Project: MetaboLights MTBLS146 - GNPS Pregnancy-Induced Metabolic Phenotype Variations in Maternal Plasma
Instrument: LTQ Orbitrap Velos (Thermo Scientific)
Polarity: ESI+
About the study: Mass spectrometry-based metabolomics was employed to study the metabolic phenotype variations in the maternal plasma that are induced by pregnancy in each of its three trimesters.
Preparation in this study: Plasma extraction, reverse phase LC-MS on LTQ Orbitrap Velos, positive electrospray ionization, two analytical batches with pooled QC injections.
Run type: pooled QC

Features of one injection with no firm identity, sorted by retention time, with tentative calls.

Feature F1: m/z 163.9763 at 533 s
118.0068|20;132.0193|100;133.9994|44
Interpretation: Reads as inorganic or metal-containing ion. This scan alone may not settle the call.

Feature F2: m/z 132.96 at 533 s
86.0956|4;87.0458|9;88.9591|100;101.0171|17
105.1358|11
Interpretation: Reads as inorganic or metal-containing ion. This scan alone may not settle the call.

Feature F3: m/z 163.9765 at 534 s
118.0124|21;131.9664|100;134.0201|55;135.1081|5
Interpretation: Reads as inorganic or metal-containing ion. This scan alone may not settle the call.

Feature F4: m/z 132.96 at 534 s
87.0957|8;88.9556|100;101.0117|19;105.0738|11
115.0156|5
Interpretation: Reads as inorganic or metal-containing ion. This scan alone may not settle the call.

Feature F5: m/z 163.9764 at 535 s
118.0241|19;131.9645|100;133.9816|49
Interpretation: Reads as inorganic or metal-containing ion. This scan alone may not settle the call.

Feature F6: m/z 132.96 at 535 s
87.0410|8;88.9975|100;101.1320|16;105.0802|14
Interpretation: Reads as inorganic or metal-containing ion. This scan alone may not settle the call.

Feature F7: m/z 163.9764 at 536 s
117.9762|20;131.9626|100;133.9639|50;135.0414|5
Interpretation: Reads as inorganic or metal-containing ion. This scan alone may not settle the call.

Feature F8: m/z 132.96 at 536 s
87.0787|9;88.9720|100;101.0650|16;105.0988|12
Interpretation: Reads as inorganic or metal-containing ion. This scan alone may not settle the call.

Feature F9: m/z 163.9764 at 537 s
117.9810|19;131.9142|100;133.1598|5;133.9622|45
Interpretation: Reads as inorganic or metal-containing ion. This scan alone may not settle the call.

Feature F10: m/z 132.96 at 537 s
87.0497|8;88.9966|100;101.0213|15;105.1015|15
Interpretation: Reads as inorganic or metal-containing ion. This scan alone may not settle the call.

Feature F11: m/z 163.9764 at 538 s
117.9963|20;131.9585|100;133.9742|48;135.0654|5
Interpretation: Reads as inorganic or metal-containing ion. This scan alone may not settle the call.

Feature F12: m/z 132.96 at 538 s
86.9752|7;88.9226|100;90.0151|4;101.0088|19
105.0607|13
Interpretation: Reads as inorganic or metal-containing ion. This scan alone may not settle the call.

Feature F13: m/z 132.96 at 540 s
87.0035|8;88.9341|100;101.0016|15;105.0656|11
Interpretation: Reads as inorganic or metal-containing ion. This scan alone may not settle the call.

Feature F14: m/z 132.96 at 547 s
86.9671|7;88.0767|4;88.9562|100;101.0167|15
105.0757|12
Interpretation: Reads as inorganic or metal-containing ion. This scan alone may not settle the call.

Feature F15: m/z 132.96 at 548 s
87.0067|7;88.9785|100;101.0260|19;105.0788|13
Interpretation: Reads as inorganic or metal-containing ion. This scan alone may not settle the call.

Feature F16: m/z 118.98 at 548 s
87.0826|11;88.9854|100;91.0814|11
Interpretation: Reads as inorganic or metal-containing ion. This scan alone may not settle the call.

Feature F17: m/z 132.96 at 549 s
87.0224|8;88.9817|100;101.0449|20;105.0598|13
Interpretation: Reads as inorganic or metal-containing ion. This scan alone may not settle the call.

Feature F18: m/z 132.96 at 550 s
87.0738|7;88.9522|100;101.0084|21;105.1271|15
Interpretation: Reads as inorganic or metal-containing ion. This scan alone may not settle the call.

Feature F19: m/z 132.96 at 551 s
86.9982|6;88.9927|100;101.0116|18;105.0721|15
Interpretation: Reads as inorganic or metal-containing ion. This scan alone may not settle the call.
